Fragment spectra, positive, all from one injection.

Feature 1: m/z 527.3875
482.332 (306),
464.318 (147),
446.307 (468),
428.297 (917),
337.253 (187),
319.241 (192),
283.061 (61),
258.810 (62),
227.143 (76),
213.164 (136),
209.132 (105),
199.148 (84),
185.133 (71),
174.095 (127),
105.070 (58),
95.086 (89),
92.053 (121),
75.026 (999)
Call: Likely formula C29H51NO4S ([M+NH4]+, ion C29H55N2O4S+). Eluted at 376 s.
Peak formulas, by exact mass: 464.318 C27H46NO3S+; 446.307 C27H44NO2S+; 428.297 C27H42NOS+; 319.241 C16H35N2O2S+; 227.143 C16H19O+; 213.164 C16H21+; 199.148 C15H19+; 185.133 C14H17+; 174.095 C8H16NOS+; 105.070 C8H9+; 95.086 C7H11+; 92.053 C3H10NS+; 75.026 C3H7S+

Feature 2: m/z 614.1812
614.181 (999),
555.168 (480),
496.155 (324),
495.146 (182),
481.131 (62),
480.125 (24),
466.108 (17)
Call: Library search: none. Ranked ion formulas (unconfirmed): C21H38NNaO16P+, score 0.20. Eluted at 364 s.

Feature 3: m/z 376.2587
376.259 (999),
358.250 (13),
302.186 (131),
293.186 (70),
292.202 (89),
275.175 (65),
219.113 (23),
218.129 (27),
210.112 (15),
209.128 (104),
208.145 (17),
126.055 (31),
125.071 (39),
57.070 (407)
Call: [M+H]+ of C21H33N3O3, probably CC(C)(C)C(=O)Nc1cc(NC(=O)C(C)(C)C)cc(NC(=O)C(C)(C)C)c1. Eluted at 383 s.
Peak formulas, by exact mass: 376.259 C21H34N3O3+ (precursor); 302.186 C17H24N3O2+; 293.186 C16H25N2O3+; 292.202 C16H26N3O2+ from *Nc1cc(NC(=O)C(C)(C)C)cc(NC(=O)C(C)(C)C)c1; 275.175 C16H23N2O2+ from *c1cc(NC(=O)C(C)(C)C)cc(NC(=O)C(C)(C)C)c1; 219.113 C12H15N2O2+; 218.129 C12H16N3O+; 209.128 C11H17N2O2+; 208.145 C11H18N3O+; 126.055 C6H8NO2+; 125.071 C6H9N2O+; 57.070 C4H9+ from *C(C)(C)C
Candidates for C21H33N3O3 [M+H]+, with the chance of each: CC(C)(C)C(=O)Nc1cc(NC(=O)C(C)(C)C)cc(NC(=O)C(C)(C)C)c1: 0.75; other: 0.25

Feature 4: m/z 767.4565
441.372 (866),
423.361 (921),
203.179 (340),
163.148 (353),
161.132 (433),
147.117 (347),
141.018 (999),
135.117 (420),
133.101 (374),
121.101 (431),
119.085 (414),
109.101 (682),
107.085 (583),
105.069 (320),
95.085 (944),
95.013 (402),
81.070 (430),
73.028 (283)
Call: [M+H]+ of C41H66O13; probably Soyasaponin IV, CC1(C)CC(O)C2(C)CCC3(C)C(=CCC4C5(C)CCC(OC6OC(C(=O)O)C(O)C(O)C6OC6OCC(O)C(O)C6O)C(C)(CO)C5CCC43C)C2C1 or a near isomer. Eluted at 370 s.
Peak formulas, by exact mass: 441.372 C30H49O2+; 423.361 C30H47O+; 203.179 C15H23+; 163.148 C12H19+; 161.132 C12H17+; 147.117 C11H15+; 141.018 C6H5O4+; 135.117 C10H15+; 133.101 C10H13+; 121.101 C9H13+; 119.085 C9H11+; 109.101 C8H13+; 107.085 C8H11+; 105.069 C8H9+; 95.085 C7H11+; 95.013 C5H3O2+; 81.070 C6H9+; 73.028 C3H5O2+
Candidates for C41H66O13 [M+H]+, with the chance of each: Soyasaponin IV, CC1(C)CC(O)C2(C)CCC3(C)C(=CCC4C5(C)CCC(OC6OC(C(=O)O)C(O)C(O)C6OC6OCC(O)C(O)C6O)C(C)(CO)C5CCC43C)C2C1: 0.18; other: 0.82

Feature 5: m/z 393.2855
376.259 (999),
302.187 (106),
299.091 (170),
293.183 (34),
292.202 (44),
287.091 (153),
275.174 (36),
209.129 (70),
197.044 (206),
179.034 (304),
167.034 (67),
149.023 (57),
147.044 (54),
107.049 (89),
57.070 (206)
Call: [M+NH4]+ of C21H33N3O3, probably CC(C)(C)C(=O)Nc1cc(NC(=O)C(C)(C)C)cc(NC(=O)C(C)(C)C)c1. Eluted at 384 s.
Peak formulas, by exact mass: 376.259 C21H34N3O3+; 302.187 C19H26O3+•; 292.202 C16H26N3O2+ from *Nc1cc(NC(=O)C(C)(C)C)cc(NC(=O)C(C)(C)C)c1; 209.129 C11H17N2O2+; 149.023 C8H5O3+; 147.044 C9H7O2+; 107.049 C7H7O+; 57.070 C4H9+ from *C(C)(C)C
Candidates for C21H33N3O3 [M+NH4]+, with the chance of each: CC(C)(C)C(=O)Nc1cc(NC(=O)C(C)(C)C)cc(NC(=O)C(C)(C)C)c1: 0.75; other: 0.25

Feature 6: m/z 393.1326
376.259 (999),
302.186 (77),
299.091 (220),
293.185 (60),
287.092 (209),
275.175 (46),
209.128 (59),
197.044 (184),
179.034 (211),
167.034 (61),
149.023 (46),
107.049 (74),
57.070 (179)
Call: Ion formula C23H21O6+; adduct and structure open. Eluted at 385 s.
Peak formulas, by exact mass: 299.091 C17H15O5+; 287.092 C16H15O5+; 197.044 C9H9O5+; 179.034 C9H7O4+; 167.034 C8H7O4+; 149.023 C8H5O3+; 107.049 C7H7O+; 57.070 C4H9+

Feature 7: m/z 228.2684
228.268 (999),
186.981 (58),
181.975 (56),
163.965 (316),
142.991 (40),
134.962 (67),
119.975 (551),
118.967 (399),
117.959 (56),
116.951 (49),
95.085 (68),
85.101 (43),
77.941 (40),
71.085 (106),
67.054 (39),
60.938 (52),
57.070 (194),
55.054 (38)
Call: Best ion formula, uncertain: C15H34N+. Eluted at 392 s.

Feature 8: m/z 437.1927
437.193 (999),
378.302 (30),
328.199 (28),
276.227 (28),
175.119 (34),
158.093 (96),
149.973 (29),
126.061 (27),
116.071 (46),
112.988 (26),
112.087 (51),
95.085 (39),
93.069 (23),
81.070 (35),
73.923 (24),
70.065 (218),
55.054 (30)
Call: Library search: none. Ranked ion formulas (unconfirmed): C22H25N6O4+, score 0.15. Small ions: 158.093 C6H12N3O2+, 116.071 C5H10NO2+, 112.087 C5H10N3+, 95.085 C7H11+, 93.069 C7H9+, 81.070 C6H9+, 70.065 C4H8N+, 55.054 C4H7+. Possible markers: 70.065 (proline immonium). Eluted at 396 s.

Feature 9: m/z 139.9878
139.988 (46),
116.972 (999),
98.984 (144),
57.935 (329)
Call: Likely inorganic or metal-containing ion. Eluted at 382 s.

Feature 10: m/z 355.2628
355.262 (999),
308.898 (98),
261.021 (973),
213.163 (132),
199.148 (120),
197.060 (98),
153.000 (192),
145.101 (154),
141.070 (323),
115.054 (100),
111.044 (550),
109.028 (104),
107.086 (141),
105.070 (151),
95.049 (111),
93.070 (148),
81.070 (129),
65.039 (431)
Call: Best ion formula, uncertain: C24H35O2+. Eluted at 367 s.
Peak formulas, by exact mass: 355.262 C24H35O2+ (precursor); 213.163 C16H21+; 199.148 C15H19+; 145.101 C11H13+; 141.070 C11H9+; 115.054 C9H7+; 111.044 C6H7O2+; 109.028 C6H5O2+; 107.086 C8H11+; 105.070 C8H9+; 95.049 C6H7O+; 93.070 C7H9+; 81.070 C6H9+; 65.039 C5H5+
Candidates for C24H38O4 [M+H-2H2O]+, with the chance of each: Apocholic acid, CC(CCC(=O)O)C1CCC2=C3CCC4CC(O)CCC4(C)C3CC(O)C21C: 0.30; CC(CCC(=O)O)C1CCC2C3C(O)CC4=CCCCC4(C)C3CC(O)C12C: 0.06; other: 0.64

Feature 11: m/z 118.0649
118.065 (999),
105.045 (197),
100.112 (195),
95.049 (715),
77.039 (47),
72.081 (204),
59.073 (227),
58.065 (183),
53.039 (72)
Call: Ion formula C8H8N+; adduct and structure open. Eluted at 380 s.

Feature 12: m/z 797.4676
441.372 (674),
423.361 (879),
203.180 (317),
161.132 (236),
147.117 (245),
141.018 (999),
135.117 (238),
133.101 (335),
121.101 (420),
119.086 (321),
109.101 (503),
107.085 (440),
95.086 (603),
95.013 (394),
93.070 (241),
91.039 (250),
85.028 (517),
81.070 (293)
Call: Tentatively Soyasaponin III, CC1(C)CC(O)C2(C)CCC3(C)C(=CCC4C5(C)CCC(OC6OC(C(=O)O)C(O)C(O)C6OC6OC(CO)C(O)C(O)C6O)C(C)(CO)C5CCC43C)C2C1 or a related isomer (C42H68O14, [M+H]+). Eluted at 370 s.
Peak formulas, by exact mass: 441.372 C30H49O2+; 423.361 C30H47O+; 203.180 C15H23+; 161.132 C12H17+; 147.117 C11H15+; 141.018 C6H5O4+; 135.117 C10H15+; 133.101 C10H13+; 121.101 C9H13+; 119.086 C9H11+; 109.101 C8H13+; 107.085 C8H11+; 95.086 C7H11+; 95.013 C5H3O2+; 93.070 C7H9+; 91.039 C3H7O3+; 85.028 C4H5O2+; 81.070 C6H9+
Candidates for C42H68O14 [M+H]+, with the chance of each: Soyasaponin III, CC1(C)CC(O)C2(C)CCC3(C)C(=CCC4C5(C)CCC(OC6OC(C(=O)O)C(O)C(O)C6OC6OC(CO)C(O)C(O)C6O)C(C)(CO)C5CCC43C)C2C1: 0.29; other: 0.71

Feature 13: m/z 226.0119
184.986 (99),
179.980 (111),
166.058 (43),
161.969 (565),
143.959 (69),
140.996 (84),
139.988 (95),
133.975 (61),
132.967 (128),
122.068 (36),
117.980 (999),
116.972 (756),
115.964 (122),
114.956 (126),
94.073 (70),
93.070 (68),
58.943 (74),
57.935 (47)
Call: Likely inorganic or metal-containing ion. Eluted at 385 s.

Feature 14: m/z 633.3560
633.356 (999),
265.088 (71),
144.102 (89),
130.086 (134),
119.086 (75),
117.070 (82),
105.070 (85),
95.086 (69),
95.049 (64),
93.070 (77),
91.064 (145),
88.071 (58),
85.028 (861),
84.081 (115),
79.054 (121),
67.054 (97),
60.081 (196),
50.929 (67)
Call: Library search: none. Ranked ion formulas (unconfirmed): C34H53N2O7S+, score 0.32. Small ions: 144.102 C7H14NO2+, 130.086 C6H12NO2+, 119.086 C9H11+, 117.070 C9H9+, 105.070 C8H9+, 95.086 C7H11+, 95.049 C6H7O+, 93.070 C7H9+, 85.028 C4H5O2+, 84.081 C5H10N+, 79.054 C6H7+, 67.054 C5H7+, 60.081 C3H10N+. Possible markers: 85.028 (the acylcarnitine marker). Eluted at 384 s.

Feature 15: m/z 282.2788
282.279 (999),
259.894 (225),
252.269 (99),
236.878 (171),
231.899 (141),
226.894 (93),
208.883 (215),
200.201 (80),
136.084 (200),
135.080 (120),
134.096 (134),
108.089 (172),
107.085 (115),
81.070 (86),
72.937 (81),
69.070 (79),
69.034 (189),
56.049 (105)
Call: Ion formula C18H36NO+; adduct and structure open. This scan alone may not settle the call. Eluted at 397 s.

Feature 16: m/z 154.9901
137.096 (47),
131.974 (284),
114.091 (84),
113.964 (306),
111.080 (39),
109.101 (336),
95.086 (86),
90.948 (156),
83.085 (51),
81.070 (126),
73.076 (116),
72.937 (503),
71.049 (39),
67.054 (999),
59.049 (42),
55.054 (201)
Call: Probably not a sample metabolite as such: iron adduct ion, FeC4H7N2O+. Eluted at 382 s.

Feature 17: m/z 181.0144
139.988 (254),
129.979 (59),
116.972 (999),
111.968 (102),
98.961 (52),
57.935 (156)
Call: Likely inorganic or metal-containing ion. Eluted at 392 s.

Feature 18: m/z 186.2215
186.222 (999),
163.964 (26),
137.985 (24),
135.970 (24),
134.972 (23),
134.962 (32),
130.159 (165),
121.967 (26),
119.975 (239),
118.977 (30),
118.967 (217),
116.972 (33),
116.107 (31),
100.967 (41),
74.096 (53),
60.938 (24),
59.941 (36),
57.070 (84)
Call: Ion formula C12H28N+; adduct and structure open. Eluted at 399 s.

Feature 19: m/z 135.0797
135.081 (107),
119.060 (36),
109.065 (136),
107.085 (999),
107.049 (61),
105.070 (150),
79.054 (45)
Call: Likely formula C9H10O ([M+H]+, ion C9H11O+). Eluted at 395 s.
Peak formulas, by exact mass: 135.081 C9H11O+ (precursor); 109.065 C7H9O+; 107.085 C8H11+; 107.049 C7H7O+; 105.070 C8H9+; 79.054 C6H7+
Candidates for C9H10O [M+H]+, with the chance of each: 3,4-Dimethylbenzaldehyde, Cc1ccc(C=O)cc1C: 0.15; 2,4-Dimethylbenzaldehyde, Cc1ccc(C=O)c(C)c1: 0.07; 3,5-Dimethylbenzaldehyde, Cc1cc(C)cc(C=O)c1: 0.04; other: 0.74

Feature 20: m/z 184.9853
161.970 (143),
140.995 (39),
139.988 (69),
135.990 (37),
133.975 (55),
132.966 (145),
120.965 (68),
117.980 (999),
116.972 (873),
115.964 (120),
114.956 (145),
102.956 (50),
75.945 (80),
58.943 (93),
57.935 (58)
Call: Likely inorganic or metal-containing ion. Eluted at 380 s.

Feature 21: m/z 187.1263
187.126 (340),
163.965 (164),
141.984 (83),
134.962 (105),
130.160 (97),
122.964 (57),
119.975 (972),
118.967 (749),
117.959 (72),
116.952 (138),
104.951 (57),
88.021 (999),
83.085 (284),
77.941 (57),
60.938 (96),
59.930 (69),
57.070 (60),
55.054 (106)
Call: Best ion formula, uncertain: C9H19N2S+. This spectrum alone may not be enough to confirm it. Eluted at 376 s.

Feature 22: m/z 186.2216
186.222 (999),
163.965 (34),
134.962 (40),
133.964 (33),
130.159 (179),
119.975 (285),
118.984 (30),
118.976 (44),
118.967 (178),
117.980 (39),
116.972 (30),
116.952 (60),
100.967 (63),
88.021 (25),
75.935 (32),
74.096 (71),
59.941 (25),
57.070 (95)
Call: Ion formula C12H28N+; adduct and structure open. Eluted at 373 s.

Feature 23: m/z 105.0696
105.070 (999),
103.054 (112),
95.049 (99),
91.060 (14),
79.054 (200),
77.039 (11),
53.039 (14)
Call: Ion formula C8H9+; adduct and structure open. Eluted at 371 s.

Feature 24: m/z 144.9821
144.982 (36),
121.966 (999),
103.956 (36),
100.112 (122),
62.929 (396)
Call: Likely inorganic or metal-containing ion. This scan alone may not settle the call. Eluted at 384 s.

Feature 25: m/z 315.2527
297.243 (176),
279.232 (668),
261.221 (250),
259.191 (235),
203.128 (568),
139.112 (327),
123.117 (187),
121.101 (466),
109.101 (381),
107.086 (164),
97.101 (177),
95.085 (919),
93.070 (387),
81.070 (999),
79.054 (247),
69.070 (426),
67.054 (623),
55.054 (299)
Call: A weak lead: FA 18:1;O2, C18H34O4, [M+H]+. Eluted at 386 s.
Peak formulas, by exact mass: 297.243 C18H33O3+; 279.232 C18H31O2+; 261.221 C18H29O+; 259.191 C14H27O4+; 203.128 C10H19O4+; 139.112 C9H15O+; 123.117 C9H15+; 121.101 C9H13+; 109.101 C8H13+; 107.086 C8H11+; 97.101 C7H13+; 95.085 C7H11+; 93.070 C7H9+; 81.070 C6H9+; 79.054 C6H7+; 69.070 C5H9+; 67.054 C5H7+; 55.054 C4H7+

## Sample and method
Species: Mus musculus
MS platform: Q Exactive
Study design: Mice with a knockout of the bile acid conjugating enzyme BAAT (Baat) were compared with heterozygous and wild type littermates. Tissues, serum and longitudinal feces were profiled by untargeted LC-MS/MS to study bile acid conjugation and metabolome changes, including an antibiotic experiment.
Material: feces
Extract: 70% methanol
Genotype: Baat knockout
Project: BAAT knockout mouse metabolome
Tags: Mouse, bile acid, BAAT
MassIVE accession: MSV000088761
